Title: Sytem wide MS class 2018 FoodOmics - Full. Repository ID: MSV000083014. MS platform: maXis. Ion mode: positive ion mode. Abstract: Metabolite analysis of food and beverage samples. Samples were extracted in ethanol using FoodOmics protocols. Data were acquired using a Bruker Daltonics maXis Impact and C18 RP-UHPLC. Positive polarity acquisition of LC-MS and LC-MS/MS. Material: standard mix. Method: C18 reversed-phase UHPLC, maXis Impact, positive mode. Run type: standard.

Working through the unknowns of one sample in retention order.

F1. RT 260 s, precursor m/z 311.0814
92.0498:8 [C6H6N+ (piece *c1ccc(N)cc1)]; 108.0445:35 [C6H6NO+]; 109.0472:2; 110.0589:3; 126.0667:1; 127.0502:4; 141.0525:5; 154.0608:11 [C6H8N3O2+ (piece *Nc1cc(OC)nc(OC)n1)]; 155.0685:8; 156.0112:31 [C6H6NO2S+ (piece *S(=O)(=O)c1ccc(N)cc1)]; 156.0770:100 [C6H10N3O2+ (piece *Nc1cc(OC)nc(OC)n1)]; 157.0152:2; 157.0498:2; 157.0794:6; 158.0093:1; 173.0597:6; 174.0611:1; 218.0242:6 [C6H8N3O4S+ (piece *S(=O)(=O)Nc1cc(OC)nc(OC)n1)]; 230.0795:4; 236.0325:1; 245.1026:8 [C12H13N4O2+ loss of H2O2S]; 246.1051:1; 311.0816:15 [C12H15N4O4S+ precursor]
Interpretation: Likely Sulfadimethoxine, COc1cc(NS(=O)(=O)c2ccc(N)cc2)nc(OC)n1 (C12H14N4O4S, [M+H]+). Class: Benzene and substituted derivatives. (p = 0.79).
Candidates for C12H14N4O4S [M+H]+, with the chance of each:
- Sulfadimethoxine, COc1cc(NS(=O)(=O)c2ccc(N)cc2)nc(OC)n1, p=0.79
- sulphamoprine, COc1cc(OC)nc(NS(=O)(=O)c2ccc(N)cc2)n1, p=0.09
- Sulfadoxine, COc1ncnc(NS(=O)(=O)c2ccc(N)cc2)c1OC, p=0.05
- not listed, p=0.07

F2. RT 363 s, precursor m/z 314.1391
184.1122:4 [C13H14N+ loss of C5H6O4]; 212.1071:11 [C14H14NO+ loss of C4H6O3]; 213.1104:1; 268.0969:100 [C16H14NO3+ loss of C2H6O]; 269.0999:16; 270.1022:2; 286.1075:6 [C16H16NO4+ loss of C2H4]; 287.1113:1
Interpretation: Likely Coumarin 314, CCOC(=O)c1cc2cc3c4c(c2oc1=O)CCCN4CCC3 (C18H19NO4, [M+H]+). Class: Coumarins and derivatives. (p = 0.89).
Candidates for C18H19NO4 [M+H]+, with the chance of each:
- Coumarin 314, CCOC(=O)c1cc2cc3c4c(c2oc1=O)CCCN4CCC3, p=0.89
- not listed, p=0.11

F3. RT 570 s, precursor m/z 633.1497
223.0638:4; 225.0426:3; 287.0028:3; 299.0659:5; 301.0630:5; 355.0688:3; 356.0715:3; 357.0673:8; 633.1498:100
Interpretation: Likely siloxane background ion. (p = 0.95)

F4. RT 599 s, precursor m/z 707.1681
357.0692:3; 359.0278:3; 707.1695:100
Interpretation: Likely siloxane background ion. A better scan would help confirm this. (p = 0.93)

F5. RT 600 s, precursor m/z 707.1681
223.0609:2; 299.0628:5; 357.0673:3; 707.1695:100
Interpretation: Likely siloxane background ion. A better scan would help confirm this. (p = 0.93)

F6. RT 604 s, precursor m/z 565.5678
281.2984:15; 282.2790:100 [C18H36NO+]; 283.2818:15; 284.2843:4; 299.3039:20 [C18H39N2O+]; 300.3074:3; 309.3301:10; 310.3110:87 [C20H40NO+]; 311.3116:15; 327.3321:15; 328.3459:5; 565.5623:4 [C36H73N2O2+ precursor]
Interpretation: Likely N-[2-(hexadecanoylamino)ethyl]octadecanamide, CCCCCCCCCCCCCCCCCC(=O)NCCNC(=O)CCCCCCCCCCCCCCC or a close isomer (C36H72N2O2, [M+H]+). Class: Fatty Acyls. (p = 0.73).
Candidates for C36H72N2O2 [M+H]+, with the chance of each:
- N-[2-(hexadecanoylamino)ethyl]octadecanamide, CCCCCCCCCCCCCCCCCC(=O)NCCNC(=O)CCCCCCCCCCCCCCC, p=0.73
- not listed, p=0.27

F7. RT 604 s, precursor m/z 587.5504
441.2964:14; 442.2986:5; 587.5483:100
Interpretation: The ion is C36H72N2NaO2+. This ion alone may not settle the call.

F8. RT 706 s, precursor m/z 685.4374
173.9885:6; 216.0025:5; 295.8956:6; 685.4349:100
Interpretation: Tentative composition C42H63NaO4P+. This ion alone may not settle the call.

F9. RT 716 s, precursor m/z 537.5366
173.9884:2; 281.2952:12 [C18H37N2+]; 282.2793:100 [C18H36NO+]; 283.2827:20; 284.2854:2; 299.3069:16 [C18H39N2O+]; 300.3102:4; 535.3312:3; 537.5334:3 [C34H69N2O2+ precursor]
Interpretation: [M+H]+ of C34H68N2O2; a weak lead is N-[2-(hexadecanoylamino)ethyl]hexadecanamide, CCCCCCCCCCCCCCCC(=O)NCCNC(=O)CCCCCCCCCCCCCCC or something close to it. Class: Fatty Acyls. (p = 0.68).
Candidates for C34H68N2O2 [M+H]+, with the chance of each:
- N-[2-(hexadecanoylamino)ethyl]hexadecanamide, CCCCCCCCCCCCCCCC(=O)NCCNC(=O)CCCCCCCCCCCCCCC, p=0.68
- not listed, p=0.32

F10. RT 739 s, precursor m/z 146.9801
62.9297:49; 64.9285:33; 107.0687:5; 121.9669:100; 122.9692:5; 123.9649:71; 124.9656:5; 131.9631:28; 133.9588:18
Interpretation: Likely inorganic or metal-containing ion. (p = 0.80)

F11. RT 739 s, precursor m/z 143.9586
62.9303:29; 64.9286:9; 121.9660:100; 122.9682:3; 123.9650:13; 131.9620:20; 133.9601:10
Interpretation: Likely inorganic or metal-containing ion. (p = 0.80)

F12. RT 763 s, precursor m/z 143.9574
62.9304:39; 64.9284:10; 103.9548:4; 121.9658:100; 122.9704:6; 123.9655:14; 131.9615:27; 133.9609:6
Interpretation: Likely inorganic or metal-containing ion. (p = 0.80)

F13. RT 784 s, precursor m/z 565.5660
281.2914:14; 282.2796:82 [C18H36NO+]; 283.2836:20; 299.3055:22 [C18H39N2O+]; 300.3086:5; 309.3275:20 [C20H41N2+]; 310.3119:100 [C20H40NO+]; 311.3182:16; 327.3382:33 [C20H43N2O+]; 565.5694:9 [C36H73N2O2+ precursor]
Interpretation: Likely N-[2-(hexadecanoylamino)ethyl]octadecanamide, CCCCCCCCCCCCCCCCCC(=O)NCCNC(=O)CCCCCCCCCCCCCCC or a close isomer (C36H72N2O2, [M+H]+). Class: Fatty Acyls. (p = 0.73).
Candidates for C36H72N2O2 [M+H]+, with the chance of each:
- N-[2-(hexadecanoylamino)ethyl]octadecanamide, CCCCCCCCCCCCCCCCCC(=O)NCCNC(=O)CCCCCCCCCCCCCCC, p=0.73
- not listed, p=0.27

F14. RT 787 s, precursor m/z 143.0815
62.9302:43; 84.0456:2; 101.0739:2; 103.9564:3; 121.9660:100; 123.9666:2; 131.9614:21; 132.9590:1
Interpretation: Tentative composition C6H11N2O2+. Much of the strong signal is not assigned to this ion.

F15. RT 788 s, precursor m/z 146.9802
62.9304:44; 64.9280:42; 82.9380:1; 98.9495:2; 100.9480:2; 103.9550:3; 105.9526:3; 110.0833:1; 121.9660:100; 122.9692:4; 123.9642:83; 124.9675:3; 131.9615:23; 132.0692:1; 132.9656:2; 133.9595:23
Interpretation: Likely inorganic or metal-containing ion. (p = 0.80)

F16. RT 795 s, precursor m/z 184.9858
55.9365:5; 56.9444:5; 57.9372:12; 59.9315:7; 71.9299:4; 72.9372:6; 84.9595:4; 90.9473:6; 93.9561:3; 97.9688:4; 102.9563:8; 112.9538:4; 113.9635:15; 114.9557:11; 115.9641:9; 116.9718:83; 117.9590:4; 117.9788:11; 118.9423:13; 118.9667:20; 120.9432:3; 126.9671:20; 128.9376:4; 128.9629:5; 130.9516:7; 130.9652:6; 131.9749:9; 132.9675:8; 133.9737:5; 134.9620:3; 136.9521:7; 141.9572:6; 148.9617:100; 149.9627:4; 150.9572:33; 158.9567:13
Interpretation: Likely inorganic or metal-containing ion. (p = 0.80)

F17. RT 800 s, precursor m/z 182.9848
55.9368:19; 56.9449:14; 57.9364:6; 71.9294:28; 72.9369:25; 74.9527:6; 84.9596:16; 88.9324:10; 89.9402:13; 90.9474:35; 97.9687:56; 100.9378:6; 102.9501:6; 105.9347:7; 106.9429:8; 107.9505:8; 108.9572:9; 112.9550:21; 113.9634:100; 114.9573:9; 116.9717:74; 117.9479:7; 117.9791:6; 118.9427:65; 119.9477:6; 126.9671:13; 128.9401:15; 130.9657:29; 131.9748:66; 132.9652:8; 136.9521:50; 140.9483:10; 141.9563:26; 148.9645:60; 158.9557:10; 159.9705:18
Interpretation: Likely inorganic or metal-containing ion. (p = 0.80)
